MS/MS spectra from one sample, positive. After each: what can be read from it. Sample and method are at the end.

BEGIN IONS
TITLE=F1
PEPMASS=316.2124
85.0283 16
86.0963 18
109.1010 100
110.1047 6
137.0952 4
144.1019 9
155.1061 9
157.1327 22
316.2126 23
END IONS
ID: A weak lead: CAR 9:1;O, C16H29NO5, [M+H]+. Observed at 188 s.
Peak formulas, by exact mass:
- m/z 316.2126 C16H30NO5+ (precursor)
- m/z 155.1061 C9H15O2+
- m/z 144.1019 C7H14NO2+
- m/z 137.0952 C9H13O+
- m/z 109.1010 C8H13+
- m/z 86.0963 C5H12N+
- m/z 85.0283 C4H5O2+

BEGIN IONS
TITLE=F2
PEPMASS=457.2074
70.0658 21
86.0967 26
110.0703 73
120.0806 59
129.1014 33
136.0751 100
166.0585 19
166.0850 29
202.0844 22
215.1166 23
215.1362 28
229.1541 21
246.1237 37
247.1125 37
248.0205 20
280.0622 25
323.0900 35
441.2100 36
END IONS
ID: [M+H]+ of C23H28N4O6; probably Gln-Tyr-Phe, NC(=O)CCC(N)C(=O)NC(Cc1ccc(O)cc1)C(=O)NC(Cc1ccccc1)C(=O)O or a near isomer. Class: Polypeptides. This scan alone may not settle the call. Observed at 189 s.
Candidates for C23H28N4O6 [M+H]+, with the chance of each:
- Gln-Tyr-Phe, NC(=O)CCC(N)C(=O)NC(Cc1ccc(O)cc1)C(=O)NC(Cc1ccccc1)C(=O)O, p=0.71
- other, p=0.29
Peak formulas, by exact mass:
- m/z 323.0900 C19H15O5+
- m/z 280.0622 C16H10NO4+
- m/z 248.0205 C11H6NO6+
- m/z 247.1125 C18H15O+
- m/z 246.1237 C13H16N3O2+
- m/z 229.1541 C11H21N2O3+
- m/z 215.1166 C13H15N2O+
- m/z 136.0751 C8H10NO+
- m/z 129.1014 C6H13N2O+
- m/z 120.0806 C8H10N+
- m/z 110.0703 C5H8N3+
- m/z 86.0967 C5H12N+
- m/z 70.0658 C4H8N+

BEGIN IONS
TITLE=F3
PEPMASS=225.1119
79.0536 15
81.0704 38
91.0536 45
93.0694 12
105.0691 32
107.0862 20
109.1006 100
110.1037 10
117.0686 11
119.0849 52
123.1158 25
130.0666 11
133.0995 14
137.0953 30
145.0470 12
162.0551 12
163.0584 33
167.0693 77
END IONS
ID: Ion formula probably C12H17O4+. Observed at 193 s.
Candidates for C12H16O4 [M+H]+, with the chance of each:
- C=C1CCC(OC(C)=O)C2(C)C(=O)OCC12, p=0.10
- CC(=O)OC1CC=C(C)C2(C)C(=O)OCC12, p=0.09
- CC(=O)OC1C2(C)CC3C(=O)OC1(C)C3C2, p=0.05
- other, p=0.76
Peak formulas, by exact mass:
- m/z 167.0693 C9H11O3+ loss of C3H6O
- m/z 137.0953 C9H13O+ loss of C3H4O3
- m/z 123.1158 C9H15+
- m/z 119.0849 C9H11+
- m/z 117.0686 C9H9+
- m/z 109.1006 C8H13+
- m/z 107.0862 C8H11+
- m/z 105.0691 C8H9+
- m/z 93.0694 C7H9+
- m/z 91.0536 C7H7+
- m/z 81.0704 C6H9+
- m/z 79.0536 C6H7+

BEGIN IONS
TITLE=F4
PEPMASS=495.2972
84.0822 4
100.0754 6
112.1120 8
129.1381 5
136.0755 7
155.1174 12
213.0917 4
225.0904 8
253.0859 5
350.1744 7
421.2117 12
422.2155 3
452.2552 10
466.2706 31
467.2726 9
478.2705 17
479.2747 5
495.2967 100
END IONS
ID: Ion C28H39N4O4+, likely [M+H]+ of C28H38N4O4; structure open. Class: Macrolactams. Observed at 185 s.
Candidates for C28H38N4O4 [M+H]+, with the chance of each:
- O=C1CC2NCCCNCCCCN(CCCN1)C(=O)CCc1ccc(O)c(c1)Oc1ccc2cc1 (in silico), p=0.17
- other, p=0.83
Peak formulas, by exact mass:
- m/z 495.2967 C28H39N4O4+ (precursor)
- m/z 478.2705 C28H36N3O4+ loss of NH3
- m/z 466.2706 C27H36N3O4+ loss of CH3N
- m/z 452.2552 C26H34N3O4+ loss of C2H5N
- m/z 421.2117 C25H29N2O4+ loss of C3H10N2
- m/z 350.1744 C22H24NO3+
- m/z 253.0859 C16H13O3+
- m/z 225.0904 C15H13O2+
- m/z 213.0917 C14H13O2+
- m/z 155.1174 C8H15N2O+
- m/z 136.0755 C8H10NO+
- m/z 129.1381 C7H17N2+
- m/z 112.1120 C7H14N+
- m/z 100.0754 C5H10NO+

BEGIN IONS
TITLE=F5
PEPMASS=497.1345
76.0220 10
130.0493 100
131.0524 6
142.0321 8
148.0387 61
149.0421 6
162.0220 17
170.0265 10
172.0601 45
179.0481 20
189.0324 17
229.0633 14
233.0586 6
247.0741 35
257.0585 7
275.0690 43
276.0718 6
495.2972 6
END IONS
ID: Ion C20H25N4O9S+, likely [M+H]+ of C20H24N4O9S; structure open. Class: Carboxylic acids and derivatives. Observed at 188 s.
Candidates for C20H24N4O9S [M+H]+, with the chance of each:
- CC(=O)NC(CCC(=O)NC(CSC(=O)c1ccccc1NC=O)C(=O)NCC(=O)O)C(=O)O (in silico), p=0.10
- other, p=0.90
Peak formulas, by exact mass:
- m/z 172.0601 C7H10NO4+
- m/z 170.0265 C7H8NO2S+
- m/z 162.0220 C5H8NO3S+
- m/z 148.0387 C8H6NO2+
- m/z 142.0321 C6H8NOS+
- m/z 130.0493 C5H8NO3+
- m/z 76.0220 C2H6NS+

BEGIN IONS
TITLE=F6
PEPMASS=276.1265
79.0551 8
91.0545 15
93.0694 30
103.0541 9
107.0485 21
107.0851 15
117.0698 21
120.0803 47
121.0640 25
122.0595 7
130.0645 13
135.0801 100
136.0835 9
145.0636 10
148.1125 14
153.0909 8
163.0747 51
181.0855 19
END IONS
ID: Formula candidates: C12H22NO4S+, score 0.77. Top candidate: [M+H]+ of C12H21NO4S. Assuming C12H22NO4S+: fragments: 181.0855 C10H13O3+, 163.0747 C10H11O2+, 153.0909 C9H13O2+, 148.1125 C10H14N+, 145.0636 C10H9O+, 135.0801 C9H11O+, 130.0645 C9H8N+, 122.0595 C7H8NO+, 121.0640 C8H9O+, 120.0803 C8H10N+, 117.0698 C9H9+, 107.0851 C8H11+, 107.0485 C7H7O+, 103.0541 C8H7+, 93.0694 C7H9+, 91.0545 C7H7+, 79.0551 C6H7+. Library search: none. Observed at 180 s.

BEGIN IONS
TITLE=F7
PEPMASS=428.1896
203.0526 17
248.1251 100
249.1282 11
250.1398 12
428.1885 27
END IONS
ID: Ion C18H31NNaO9+, likely [M+Na]+ of C18H31NO9; structure open. Observed at 185 s.
Peak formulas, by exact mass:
- m/z 428.1885 C18H31NNaO9+ (precursor)
- m/z 250.1398 C12H21NNaO3+
- m/z 248.1251 C12H19NNaO3+
- m/z 203.0526 C6H12NaO6+

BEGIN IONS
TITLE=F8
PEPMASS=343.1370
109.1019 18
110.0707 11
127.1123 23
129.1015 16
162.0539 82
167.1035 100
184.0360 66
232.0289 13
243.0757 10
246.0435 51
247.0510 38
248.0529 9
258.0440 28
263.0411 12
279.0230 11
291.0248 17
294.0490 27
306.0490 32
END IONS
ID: Precursor loses C6H8O6 to 167.1035. Low-mass fragments fit 109.1019 C8H13+. Formula: undetermined. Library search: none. Observed at 171 s.

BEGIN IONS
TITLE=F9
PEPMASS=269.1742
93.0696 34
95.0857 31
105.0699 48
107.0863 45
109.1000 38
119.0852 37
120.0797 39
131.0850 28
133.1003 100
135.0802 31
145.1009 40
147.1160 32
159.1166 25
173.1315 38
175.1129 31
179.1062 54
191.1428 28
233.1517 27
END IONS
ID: Precursor loses 2 H2O to 233.1517. Low-mass fragments fit 119.0852 C9H11+, 107.0863 C8H11+, 105.0699 C8H9+, 95.0857 C7H11+, 93.0696 C7H9+. Formula: undetermined. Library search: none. Observed at 175 s.

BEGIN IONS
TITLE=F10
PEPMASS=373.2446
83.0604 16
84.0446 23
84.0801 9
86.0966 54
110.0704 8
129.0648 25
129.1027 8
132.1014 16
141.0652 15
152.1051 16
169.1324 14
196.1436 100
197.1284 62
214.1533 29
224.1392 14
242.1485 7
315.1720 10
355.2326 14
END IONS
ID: Tentatively Gln-Leu-Ile, CCC(C)C(NC(=O)C(CC(C)C)NC(=O)C(N)CCC(N)=O)C(=O)O or a related isomer (C17H32N4O5, [M+H]+). Observed at 191 s.
Candidates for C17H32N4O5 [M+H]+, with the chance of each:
- Gln-Ile-Leu, CCC(C)C(NC(=O)C(N)CCC(N)=O)C(=O)NC(CC(C)C)C(=O)O, p=0.13
- Gln-Leu-Leu, CC(C)CC(NC(=O)C(CC(C)C)NC(=O)C(N)CCC(N)=O)C(=O)O, p=0.12
- Gln-Leu-Ile, CCC(C)C(NC(=O)C(CC(C)C)NC(=O)C(N)CCC(N)=O)C(=O)O, p=0.08
- Gln-Ile-Ile, CCC(C)C(NC(=O)C(NC(=O)C(N)CCC(N)=O)C(C)CC)C(=O)O, p=0.06
- other, p=0.61
Peak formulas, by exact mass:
- m/z 355.2326 C17H31N4O4+ loss of H2O
- m/z 242.1485 C11H20N3O3+
- m/z 224.1392 C11H18N3O2+
- m/z 214.1533 C10H20N3O2+
- m/z 197.1284 C10H17N2O2+
- m/z 196.1436 C10H18N3O+
- m/z 169.1324 C9H17N2O+
- m/z 141.0652 C6H9N2O2+
- m/z 132.1014 C6H14NO2+
- m/z 129.1027 C6H13N2O+
- m/z 129.0648 C5H9N2O2+
- m/z 110.0704 C5H8N3+
- m/z 86.0966 C5H12N+
- m/z 84.0801 C5H10N+
- m/z 84.0446 C4H6NO+
- m/z 83.0604 C4H7N2+

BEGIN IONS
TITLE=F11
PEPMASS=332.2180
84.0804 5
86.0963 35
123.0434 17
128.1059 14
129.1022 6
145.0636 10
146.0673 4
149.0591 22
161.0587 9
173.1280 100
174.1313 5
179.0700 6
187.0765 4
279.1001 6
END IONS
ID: Tentatively Ser-Ile-Ile, CCC(C)C(NC(=O)C(NC(=O)C(N)CO)C(C)CC)C(=O)O or a related isomer (C15H29N3O5, [M+H]+). Class: Carboxylic acids and derivatives. Observed at 188 s.
Candidates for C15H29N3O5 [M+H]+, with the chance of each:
- Ser-Ile-Ile, CCC(C)C(NC(=O)C(NC(=O)C(N)CO)C(C)CC)C(=O)O, p=0.08
- Ser-Leu-Leu, CC(C)CC(NC(=O)C(CC(C)C)NC(=O)C(N)CO)C(=O)O, p=0.04
- Ser-Ile-Leu, CCC(C)C(NC(=O)C(N)CO)C(=O)NC(CC(C)C)C(=O)O, p=0.03
- other, p=0.85
Peak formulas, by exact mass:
- m/z 179.0700 C10H11O3+
- m/z 173.1280 C8H17N2O2+
- m/z 161.0587 C10H9O2+
- m/z 149.0591 C9H9O2+
- m/z 129.1022 C6H13N2O+
- m/z 128.1059 C7H14NO+
- m/z 123.0434 C7H7O2+
- m/z 86.0963 C5H12N+
- m/z 84.0804 C5H10N+

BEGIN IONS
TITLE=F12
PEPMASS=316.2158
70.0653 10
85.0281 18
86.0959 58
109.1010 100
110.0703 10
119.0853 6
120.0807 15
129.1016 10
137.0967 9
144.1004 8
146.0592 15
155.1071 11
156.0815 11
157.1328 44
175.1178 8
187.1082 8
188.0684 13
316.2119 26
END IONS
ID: Low-mass fragments fit 109.1010 C8H13+, 86.0959 C5H12N+, 85.0281 C4H5O2+, 70.0653 C4H8N+. Formula: undetermined. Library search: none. Observed at 190 s.

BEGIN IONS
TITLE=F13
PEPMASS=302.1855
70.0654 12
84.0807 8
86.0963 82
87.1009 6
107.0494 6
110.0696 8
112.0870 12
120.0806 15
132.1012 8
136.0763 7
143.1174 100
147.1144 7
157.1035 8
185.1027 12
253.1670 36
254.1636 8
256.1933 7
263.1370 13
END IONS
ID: Low-mass fragments fit 120.0806 C8H10N+, 86.0963 C5H12N+, 84.0807 C5H10N+, 70.0654 C4H8N+. Formula: undetermined. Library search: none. Observed at 195 s.

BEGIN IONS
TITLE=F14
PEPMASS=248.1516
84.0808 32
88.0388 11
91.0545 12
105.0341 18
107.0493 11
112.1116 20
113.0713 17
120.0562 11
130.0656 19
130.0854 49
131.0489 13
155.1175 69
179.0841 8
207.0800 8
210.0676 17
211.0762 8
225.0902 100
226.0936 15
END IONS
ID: Low-mass fragments fit 113.0713 C5H9N2O+, 112.1116 C7H14N+, 84.0808 C5H10N+. Formula: undetermined. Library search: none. Observed at 184 s.

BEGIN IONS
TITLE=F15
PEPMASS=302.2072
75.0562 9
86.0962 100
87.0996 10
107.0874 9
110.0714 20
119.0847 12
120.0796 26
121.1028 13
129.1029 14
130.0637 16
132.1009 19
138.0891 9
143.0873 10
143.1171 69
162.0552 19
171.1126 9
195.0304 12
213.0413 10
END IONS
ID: Ion formula probably C14H28N3O4+. Observed at 191 s.
Candidates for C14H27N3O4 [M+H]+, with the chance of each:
- Gly-Ile-Ile, CCC(C)C(NC(=O)C(NC(=O)CN)C(C)CC)C(=O)O, p=0.23
- Gly-Leu-Ile, CCC(C)C(NC(=O)C(CC(C)C)NC(=O)CN)C(=O)O, p=0.07
- Gly-Ile-Leu, CCC(C)C(NC(=O)CN)C(=O)NC(CC(C)C)C(=O)O, p=0.06
- Ile-Gly-Ile, CCC(C)C(N)C(=O)NCC(=O)NC(C(=O)O)C(C)CC, p=0.03
- other, p=0.61
Peak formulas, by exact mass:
- m/z 171.1126 C8H15N2O2+
- m/z 162.0552 C9H8NO2+
- m/z 143.1171 C7H15N2O+
- m/z 132.1009 C6H14NO2+
- m/z 130.0637 C9H8N+
- m/z 129.1029 C6H13N2O+
- m/z 120.0796 C8H10N+
- m/z 119.0847 C9H11+
- m/z 110.0714 C5H8N3+
- m/z 86.0962 C5H12N+
- m/z 75.0562 C2H7N2O+

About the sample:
Organism or sample type: Mus musculus
Acquired on: maXis
Preparation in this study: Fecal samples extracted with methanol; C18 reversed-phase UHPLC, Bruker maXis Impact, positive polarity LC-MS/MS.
Extract: methanol
Material: feces
Method: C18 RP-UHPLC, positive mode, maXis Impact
Study: SEED Mouse Fecal
Tags: mouse, fecal, SEED
Accession: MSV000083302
